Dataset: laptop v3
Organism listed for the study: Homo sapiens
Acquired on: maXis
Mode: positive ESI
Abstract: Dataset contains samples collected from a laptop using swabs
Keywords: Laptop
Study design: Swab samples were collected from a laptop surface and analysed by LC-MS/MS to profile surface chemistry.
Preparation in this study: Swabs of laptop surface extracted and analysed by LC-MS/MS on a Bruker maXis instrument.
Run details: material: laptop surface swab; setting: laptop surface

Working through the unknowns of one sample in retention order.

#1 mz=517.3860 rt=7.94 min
131.0878	7
145.1030	11
233.1131	9
261.1451	100	C14H22NaO3+
262.1479	22
263.1546	10
361.2515	7
381.2278	7
515.3582	11
517.3850	52	precursor
Result: Ion C30H54NaO5+, likely [M+Na]+ of C30H54O5; structure open. A better scan would help confirm this.

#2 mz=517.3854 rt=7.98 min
109.1021	11	C8H13+
151.1079	11
209.1336	10	C16H17+
261.1450	100	C14H22NaO3+
262.1537	19
263.1527	11
364.8072	12
514.4151	13
515.3688	18
517.3870	98	precursor
Result: Ion C30H54NaO5+, likely [M+Na]+ of C30H54O5; structure open. A better scan would help confirm this.

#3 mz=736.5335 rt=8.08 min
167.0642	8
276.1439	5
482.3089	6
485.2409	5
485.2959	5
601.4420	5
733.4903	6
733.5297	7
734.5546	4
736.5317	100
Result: Composition C40H75NNaO9+; not identified further. Another ion of the same compound would help confirm this.

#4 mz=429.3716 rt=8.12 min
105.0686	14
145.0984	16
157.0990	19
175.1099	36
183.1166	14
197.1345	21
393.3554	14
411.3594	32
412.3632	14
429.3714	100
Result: Composition C29H49O2+; not identified further. A better scan would help confirm this.

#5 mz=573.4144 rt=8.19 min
291.1559	2
291.1942	3
292.9002	2
315.1514	3
316.1612	2
317.1727	100	C17H26NaO4+
318.1768	25
319.1888	5
571.4402	4
573.4139	24	precursor
Result: Ion C33H58NaO6+, likely [M+Na]+ of C33H58O6; structure open.

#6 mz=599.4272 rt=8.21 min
317.1732	100
318.1768	29
345.2028	10	C19H30NaO4+
345.2547	6
347.2222	8	C21H31O4+
485.3609	6
573.3897	6
596.4056	15
596.9052	14
597.4086	21
Result: Ion formula probably C35H60NaO6+. A better scan would help confirm this.

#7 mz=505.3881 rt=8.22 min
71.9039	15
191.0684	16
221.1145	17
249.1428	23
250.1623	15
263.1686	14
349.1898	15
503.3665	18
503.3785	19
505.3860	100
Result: Ion formula probably C31H53O5+. A better scan would help confirm this. Some main peaks are unassigned, so the spectrum may be mixed.

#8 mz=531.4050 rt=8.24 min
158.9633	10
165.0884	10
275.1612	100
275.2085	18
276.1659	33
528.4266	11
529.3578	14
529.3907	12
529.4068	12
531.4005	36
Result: Ion formula probably C33H55O5+. Some main peaks are unassigned, so the spectrum may be mixed.

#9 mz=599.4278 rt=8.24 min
153.0868	13
243.1303	13
317.1717	100	C17H26NaO4+
318.1769	18
343.1901	12	C19H28NaO4+
343.2243	16	C20H32NaO3+
345.2034	17	C19H30NaO4+
596.4017	31
596.8938	12
597.4202	21
Result: Ion formula probably C35H60NaO6+.

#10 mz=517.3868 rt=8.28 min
217.8203	4
233.1148	100	C12H18NaO3+
234.1174	18
235.1301	11	C12H20NaO3+
251.0452	5
261.1504	4
262.1536	5
515.3785	4
515.4085	7
517.3864	26	precursor
Result: Ion C30H54NaO5+, likely [M+Na]+ of C30H54O5; structure open. A better scan would help confirm this.

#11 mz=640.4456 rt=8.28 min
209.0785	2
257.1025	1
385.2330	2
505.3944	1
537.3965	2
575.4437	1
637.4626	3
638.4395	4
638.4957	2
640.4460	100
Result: Ion formula probably C37H64NNaO4P+. A better scan would help confirm this.

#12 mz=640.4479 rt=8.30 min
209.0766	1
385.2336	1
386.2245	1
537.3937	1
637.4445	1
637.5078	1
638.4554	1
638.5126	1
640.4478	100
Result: Ion formula probably C37H64NNaO4P+. A better scan would help confirm this.

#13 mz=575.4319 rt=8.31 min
240.9611	7
317.1719	18
319.1885	100	C19H27O4+
320.1935	23
531.4374	9	C34H59O4+ (loss of CO2)
551.0928	7
571.4910	6
572.4043	6
573.4152	26
575.4271	65	precursor
Result: Ion formula probably C35H59O6+. A better scan would help confirm this.

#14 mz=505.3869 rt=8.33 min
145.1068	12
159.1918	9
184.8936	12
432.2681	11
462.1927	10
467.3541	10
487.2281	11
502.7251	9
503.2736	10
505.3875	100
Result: Ion formula probably C31H53O5+. A better scan would help confirm this.

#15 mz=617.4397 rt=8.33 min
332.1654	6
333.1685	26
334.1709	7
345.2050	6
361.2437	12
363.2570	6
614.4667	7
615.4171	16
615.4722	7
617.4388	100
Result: Ion formula probably C35H62NaO7+. Another ion of the same compound would help confirm this.

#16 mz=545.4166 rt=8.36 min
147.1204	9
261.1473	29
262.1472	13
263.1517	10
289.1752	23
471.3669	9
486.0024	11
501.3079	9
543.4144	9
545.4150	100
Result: Ion formula probably C32H58NaO5+. A better scan would help confirm this.

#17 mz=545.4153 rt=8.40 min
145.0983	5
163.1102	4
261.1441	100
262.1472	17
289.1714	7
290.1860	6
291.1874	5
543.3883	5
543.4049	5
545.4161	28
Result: Ion formula probably C32H58NaO5+.

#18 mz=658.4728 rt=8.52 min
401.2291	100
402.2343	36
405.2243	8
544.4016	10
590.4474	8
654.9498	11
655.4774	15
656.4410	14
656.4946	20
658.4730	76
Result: Ion formula probably C38H66NaO7+. The selected precursor is its M+1 isotope peak.

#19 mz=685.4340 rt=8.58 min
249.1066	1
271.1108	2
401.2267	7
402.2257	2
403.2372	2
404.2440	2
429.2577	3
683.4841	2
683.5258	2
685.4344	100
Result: Ion formula probably C42H63NaO4P+. Another ion of the same compound would help confirm this.

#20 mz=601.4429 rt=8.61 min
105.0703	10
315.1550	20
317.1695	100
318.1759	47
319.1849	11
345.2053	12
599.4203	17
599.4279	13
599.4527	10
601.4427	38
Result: Ion formula probably C37H61O6+. A better scan would help confirm this. Some main peaks are unassigned, so the spectrum may be mixed.

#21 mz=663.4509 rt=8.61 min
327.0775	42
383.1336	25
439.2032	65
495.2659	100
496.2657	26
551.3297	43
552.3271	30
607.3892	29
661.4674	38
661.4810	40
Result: Ion C42H64O4P+, likely [M+H]+ of C42H63O4P; structure open.

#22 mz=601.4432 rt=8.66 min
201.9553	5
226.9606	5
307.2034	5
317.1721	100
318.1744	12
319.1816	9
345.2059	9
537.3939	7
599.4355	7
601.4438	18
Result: Ion formula probably C37H61O6+. A better scan would help confirm this.

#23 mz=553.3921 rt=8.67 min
144.9990	1
263.1979	6	C15H28NaO2+
264.2018	2
312.1733	2
313.1822	100
314.1853	24
315.1801	4
315.2272	1
316.1886	2
553.3918	23	precursor
Result: Ion C30H58NaO5S+, likely [M+Na]+ of C30H58O5S; structure open.
Ranked candidates for C30H58O5S [M+Na]+: Didodecyl 3,3'-sulphinylbispropionate, CCCCCCCCCCCCOC(=O)CC[S+]([O-])CCC(=O)OCCCCCCCCCCCC, p=0.37; something else, p=0.63

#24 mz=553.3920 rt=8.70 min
142.9437	3
263.1981	9	C15H28NaO2+
264.1984	2
312.1704	4
313.1813	100
314.1840	15
315.1806	7
550.6350	2
551.4260	2
553.3886	25
Result: Ion formula probably C30H58NaO5S+.
Ranked candidates for C30H58O5S [M+Na]+: Didodecyl 3,3'-sulphinylbispropionate, CCCCCCCCCCCCOC(=O)CC[S+]([O-])CCC(=O)OCCCCCCCCCCCC, p=0.37; something else, p=0.63

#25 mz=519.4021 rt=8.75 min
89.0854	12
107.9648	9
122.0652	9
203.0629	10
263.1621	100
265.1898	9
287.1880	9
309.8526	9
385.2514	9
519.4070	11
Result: Ion formula probably C32H55O5+. A better scan would help confirm this.

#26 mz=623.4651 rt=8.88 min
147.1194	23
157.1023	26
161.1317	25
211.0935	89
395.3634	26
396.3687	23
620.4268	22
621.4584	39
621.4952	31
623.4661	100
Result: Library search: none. No confident formula. By mass alone: 161.1317 C12H17+.

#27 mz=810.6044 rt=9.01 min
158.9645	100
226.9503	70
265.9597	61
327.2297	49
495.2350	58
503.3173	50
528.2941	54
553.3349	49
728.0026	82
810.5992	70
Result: Ion formula probably C46H85NO8P+. A better scan would help confirm this. Some main peaks are unassigned, so the spectrum may be mixed.

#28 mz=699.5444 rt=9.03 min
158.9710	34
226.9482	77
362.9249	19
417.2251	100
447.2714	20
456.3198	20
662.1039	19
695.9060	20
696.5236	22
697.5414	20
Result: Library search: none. Tentative formulas, best first: C39H76N2O6P+, score 0.12.

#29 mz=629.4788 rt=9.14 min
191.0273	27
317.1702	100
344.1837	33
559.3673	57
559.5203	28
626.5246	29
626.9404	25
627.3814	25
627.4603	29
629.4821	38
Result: Ion formula probably C39H65O6+. A better scan would help confirm this.

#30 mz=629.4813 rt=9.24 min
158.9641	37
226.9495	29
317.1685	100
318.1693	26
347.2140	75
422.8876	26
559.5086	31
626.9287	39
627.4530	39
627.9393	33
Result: Ion formula probably C39H65O6+. A better scan would help confirm this.
